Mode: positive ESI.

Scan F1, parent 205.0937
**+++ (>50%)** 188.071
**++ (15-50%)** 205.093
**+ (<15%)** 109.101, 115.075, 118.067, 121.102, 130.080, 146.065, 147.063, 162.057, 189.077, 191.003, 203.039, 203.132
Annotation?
Ion formula probably C11H13N2O2+. A better scan would help confirm this. Confidence 0.51. Retention 0.9 min.
Ranked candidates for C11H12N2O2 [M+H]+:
Tryptophan, NC(Cc1c[nH]c2ccccc12)C(=O)O: 35%
other: 65%
Peak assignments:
m/z 188.071 C11H10NO2+ loss of NH3
m/z 121.102 C9H13+ loss of C2N2O2
m/z 109.101 C8H13+ loss of C3N2O2

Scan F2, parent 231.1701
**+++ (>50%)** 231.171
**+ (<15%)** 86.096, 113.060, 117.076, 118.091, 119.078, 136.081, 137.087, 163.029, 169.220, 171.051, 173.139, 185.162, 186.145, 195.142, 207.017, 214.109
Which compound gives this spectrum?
Composition C11H23N2O3+; not identified further. A better scan would help confirm this. Retention 1.4 min.

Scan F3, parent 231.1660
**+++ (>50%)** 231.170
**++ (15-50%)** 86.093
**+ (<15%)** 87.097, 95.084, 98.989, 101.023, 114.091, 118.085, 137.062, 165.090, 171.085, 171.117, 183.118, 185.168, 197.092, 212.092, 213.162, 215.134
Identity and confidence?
Ion formula probably C11H23N2O3+. A better scan would help confirm this. Retention 1.5 min.

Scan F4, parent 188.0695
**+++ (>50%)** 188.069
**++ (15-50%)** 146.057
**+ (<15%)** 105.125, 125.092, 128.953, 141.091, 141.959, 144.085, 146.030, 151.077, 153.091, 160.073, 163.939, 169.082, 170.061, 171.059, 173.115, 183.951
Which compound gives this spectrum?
Ion formula probably C11H10NO2+. Retention 1.7 min.

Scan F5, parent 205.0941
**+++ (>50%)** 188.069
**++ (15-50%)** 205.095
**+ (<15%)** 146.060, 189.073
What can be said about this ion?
Likely Tryptophan, NC(Cc1c[nH]c2ccccc12)C(=O)O (C11H12N2O2, [M+H]+). Class: Indoles and derivatives. Confidence 0.82. Retention 1.7 min.
Ranked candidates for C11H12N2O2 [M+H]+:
Tryptophan, NC(Cc1c[nH]c2ccccc12)C(=O)O: 82%
other: 18%
Peak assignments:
m/z 188.069 C11H10NO2+ loss of NH3
m/z 146.060 C9H8NO+ loss of C2H5NO

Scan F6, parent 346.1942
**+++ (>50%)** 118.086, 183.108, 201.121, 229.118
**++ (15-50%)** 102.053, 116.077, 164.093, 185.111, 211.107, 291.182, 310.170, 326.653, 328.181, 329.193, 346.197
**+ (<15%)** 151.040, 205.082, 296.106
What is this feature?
Ion formula probably C15H28N3O6+. Retention 1.9 min.

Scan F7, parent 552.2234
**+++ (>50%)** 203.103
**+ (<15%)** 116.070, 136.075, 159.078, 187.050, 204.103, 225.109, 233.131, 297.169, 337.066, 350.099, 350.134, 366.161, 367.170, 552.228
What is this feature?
Likely formula C24H33N5O10 ([M+H]+, ion C24H34N5O10+). Class: Polypeptides. A better scan would help confirm this. Confidence 0.82. Retention 2.1 min.
Ranked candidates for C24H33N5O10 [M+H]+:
CC(NC(=O)C(N)CC(=O)O)C(=O)NC(Cc1ccc(O)cc1)C(=O)N1CCCC1C(=O)NC(CO)C(=O)O: 44%
other: 56%
Peak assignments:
m/z 552.228 C24H34N5O10+ precursor
m/z 367.170 C14H27N2O9+
m/z 366.161 C12H24N5O8+
m/z 350.099 C15H16N3O7+
m/z 203.103 C8H15N2O4+
m/z 136.075 C8H10NO+
m/z 116.070 C5H10NO2+

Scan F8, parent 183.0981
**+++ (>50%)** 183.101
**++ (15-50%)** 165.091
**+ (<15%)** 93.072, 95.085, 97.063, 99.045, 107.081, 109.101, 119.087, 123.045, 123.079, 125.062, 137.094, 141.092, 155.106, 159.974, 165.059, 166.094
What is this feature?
Ion formula probably C10H15O3+. Confidence 0.81. Retention 2.2 min.
Peak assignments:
m/z 183.101 C10H15O3+ precursor
m/z 165.091 C10H13O2+ loss of H2O
m/z 155.106 C9H15O2+ loss of CO
m/z 141.092 C8H13O2+ loss of C2H2O
m/z 123.045 C7H7O2+ loss of C3H8O
m/z 119.087 C9H11+ loss of CH2O2 + H2O
m/z 109.101 C8H13+ loss of C2H2O3
m/z 99.045 C5H7O2+ loss of C5H8O
m/z 97.063 C6H9O+ loss of C4H6O2
m/z 95.085 C7H11+ loss of C3H4O3

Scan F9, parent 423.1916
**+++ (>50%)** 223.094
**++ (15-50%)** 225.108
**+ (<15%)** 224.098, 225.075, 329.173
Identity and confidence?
Ion formula probably C20H32NaO8+. Confidence 0.70. Retention 2.2 min.
Peak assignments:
m/z 225.108 C10H18NaO4+
m/z 223.094 C10H16NaO4+

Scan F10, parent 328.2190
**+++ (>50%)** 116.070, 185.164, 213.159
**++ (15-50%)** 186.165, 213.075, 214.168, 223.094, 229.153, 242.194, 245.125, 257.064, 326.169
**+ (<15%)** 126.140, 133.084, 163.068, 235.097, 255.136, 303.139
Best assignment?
Tentatively Ile-Val-Pro, CCC(C)C(N)C(=O)NC(C(=O)N1CCCC1C(=O)O)C(C)C or a related isomer (C16H29N3O4, [M+H]+). Class: Carboxylic acids and derivatives. A better scan would help confirm this. Confidence 0.51. Retention 2.2 min.
Ranked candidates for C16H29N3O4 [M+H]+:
Val-Leu-Pro, CC(C)CC(NC(=O)C(N)C(C)C)C(=O)N1CCCC1C(=O)O: 23%
Val-Ile-Pro, CCC(C)C(NC(=O)C(N)C(C)C)C(=O)N1CCCC1C(=O)O: 12%
Ile-Val-Pro, CCC(C)C(N)C(=O)NC(C(=O)N1CCCC1C(=O)O)C(C)C: 5%
Leu-Val-Pro, CC(C)CC(N)C(=O)NC(C(=O)N1CCCC1C(=O)O)C(C)C: 4%
other: 56%
Peak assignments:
m/z 255.136 C12H19N2O4+ loss of C4H11N
m/z 213.159 C11H21N2O2+
m/z 185.164 C10H21N2O+
m/z 116.070 C5H10NO2+

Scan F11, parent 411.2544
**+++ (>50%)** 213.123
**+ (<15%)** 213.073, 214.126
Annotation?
[M+H]+ of C20H34N4O5; probably CC(C)C(N)C(=O)NC(C(=O)N1CCCC1C(=O)N1CCCC1C(=O)O)C(C)C or a near isomer. Class: Polypeptides. Confidence 0.77. Retention 2.3 min.
Ranked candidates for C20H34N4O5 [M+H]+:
CC(C)C(N)C(=O)NC(C(=O)N1CCCC1C(=O)N1CCCC1C(=O)O)C(C)C: 77%
other: 23%
Peak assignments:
m/z 213.123 C10H17N2O3+

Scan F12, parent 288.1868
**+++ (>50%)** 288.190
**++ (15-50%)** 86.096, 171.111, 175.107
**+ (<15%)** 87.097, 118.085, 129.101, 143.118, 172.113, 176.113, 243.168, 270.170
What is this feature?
Neutral losses: CH3NO to 243.168. Fragments with one fitting formula: 86.096 C5H12N+. Possible markers: 86.096 (leucine or isoleucine immonium). Retention 2.4 min.

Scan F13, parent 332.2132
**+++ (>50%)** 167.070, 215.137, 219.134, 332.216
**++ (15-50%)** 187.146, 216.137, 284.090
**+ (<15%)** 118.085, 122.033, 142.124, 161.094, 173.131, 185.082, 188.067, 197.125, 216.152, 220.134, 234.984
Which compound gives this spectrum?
Fragments with one fitting formula: 118.085 C5H12NO2+. Retention 2.5 min.

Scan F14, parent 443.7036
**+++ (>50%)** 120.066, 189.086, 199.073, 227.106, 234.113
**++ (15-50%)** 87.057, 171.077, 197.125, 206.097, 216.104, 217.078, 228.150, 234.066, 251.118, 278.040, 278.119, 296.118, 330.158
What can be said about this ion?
Fragments with one fitting formula: 87.057 C3H7N2O+. Retention 2.6 min.

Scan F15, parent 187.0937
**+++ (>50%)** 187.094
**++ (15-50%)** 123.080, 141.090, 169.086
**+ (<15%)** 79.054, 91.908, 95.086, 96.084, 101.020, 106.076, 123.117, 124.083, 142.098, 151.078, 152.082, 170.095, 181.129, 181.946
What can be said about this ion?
Neutral losses: H2O to 169.086, CH2O2 to 141.090, CH2O2 + H2O to 123.080. Retention 2.6 min.

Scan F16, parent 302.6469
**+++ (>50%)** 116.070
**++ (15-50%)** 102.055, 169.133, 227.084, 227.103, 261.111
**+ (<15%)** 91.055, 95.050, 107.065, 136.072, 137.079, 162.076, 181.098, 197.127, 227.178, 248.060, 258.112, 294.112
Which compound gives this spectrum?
Fragments with one fitting formula: 102.055 C4H8NO2+, 91.055 C7H7+. Retention 2.7 min.

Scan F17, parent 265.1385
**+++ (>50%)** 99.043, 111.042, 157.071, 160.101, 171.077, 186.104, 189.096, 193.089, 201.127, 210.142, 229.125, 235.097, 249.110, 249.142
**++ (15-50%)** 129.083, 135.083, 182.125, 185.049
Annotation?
Unassigned. Retention 2.7 min.

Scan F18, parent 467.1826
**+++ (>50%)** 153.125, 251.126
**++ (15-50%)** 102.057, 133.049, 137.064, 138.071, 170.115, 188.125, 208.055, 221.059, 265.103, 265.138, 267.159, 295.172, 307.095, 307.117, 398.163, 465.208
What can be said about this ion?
Tentatively dihydrophaseic acid 4-O-glucoside, CC(C=CC1(O)C2(C)COC1(C)CC(OC1OC(CO)C(O)C(O)C1O)C2)=CC(=O)O or a related isomer (C21H32O10, [M+Na]+). Another ion of the same compound would help confirm this. Confidence 0.51. Retention 2.7 min.
Peak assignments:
m/z 295.172 C20H23O2+
m/z 265.103 C12H18NaO5+
m/z 153.125 C8H18NaO+
m/z 133.049 C5H9O4+

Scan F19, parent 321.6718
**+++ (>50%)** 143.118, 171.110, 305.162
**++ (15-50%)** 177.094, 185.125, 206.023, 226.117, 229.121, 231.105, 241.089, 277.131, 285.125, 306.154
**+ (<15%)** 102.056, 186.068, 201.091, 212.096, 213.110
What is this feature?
Fragments with one fitting formula: 102.056 C4H8NO2+. Retention 2.8 min.

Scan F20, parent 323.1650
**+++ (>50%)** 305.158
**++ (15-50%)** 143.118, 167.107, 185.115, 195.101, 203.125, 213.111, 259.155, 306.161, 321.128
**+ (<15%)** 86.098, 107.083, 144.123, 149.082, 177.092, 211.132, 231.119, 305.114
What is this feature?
Neutral losses: H2O to 305.158. Fragments with one fitting formula: 86.098 C5H12N+. Retention 2.8 min.

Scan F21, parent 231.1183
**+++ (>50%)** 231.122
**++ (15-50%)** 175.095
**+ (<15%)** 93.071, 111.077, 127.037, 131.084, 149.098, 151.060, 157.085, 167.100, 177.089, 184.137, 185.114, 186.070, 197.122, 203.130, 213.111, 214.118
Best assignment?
Neutral losses: H2O to 213.111, CH2O2 to 185.114, 3 H2O to 177.089. Fragments with one fitting formula: 93.071 C7H9+. Retention 2.8 min.

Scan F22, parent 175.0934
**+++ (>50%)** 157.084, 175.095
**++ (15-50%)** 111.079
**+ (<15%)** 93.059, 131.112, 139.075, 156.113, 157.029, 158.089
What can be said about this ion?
Composition C8H15O4+; not identified further. A better scan would help confirm this. Retention 2.8 min.

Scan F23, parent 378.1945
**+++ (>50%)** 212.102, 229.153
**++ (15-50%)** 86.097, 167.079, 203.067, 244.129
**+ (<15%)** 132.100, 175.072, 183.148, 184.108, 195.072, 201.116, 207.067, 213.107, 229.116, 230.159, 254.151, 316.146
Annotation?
Fragments with one fitting formula: 86.097 C5H12N+. Possible markers: 86.097 (leucine or isoleucine immonium). Retention 3.0 min.

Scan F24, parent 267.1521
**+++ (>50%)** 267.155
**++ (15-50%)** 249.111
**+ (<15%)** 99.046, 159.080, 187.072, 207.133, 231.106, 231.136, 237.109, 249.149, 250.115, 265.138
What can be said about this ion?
Composition C13H24NaO4+; not identified further. Retention 3.1 min.

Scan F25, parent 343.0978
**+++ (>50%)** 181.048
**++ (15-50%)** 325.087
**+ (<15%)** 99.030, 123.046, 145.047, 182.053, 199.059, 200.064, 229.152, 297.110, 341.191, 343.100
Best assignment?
Ion formula probably C15H19O9+. A better scan would help confirm this. Some main peaks are unassigned, so the spectrum may be mixed. Retention 3.1 min.

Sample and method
Sample origin: Mus musculus
MS platform: maXis
Preparation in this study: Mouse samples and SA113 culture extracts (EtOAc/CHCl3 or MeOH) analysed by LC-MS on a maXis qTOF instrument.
Sample metadata: group: G1
Dataset: Staphylococcus aureus SA113 - Mice atopic dermatitis experiments
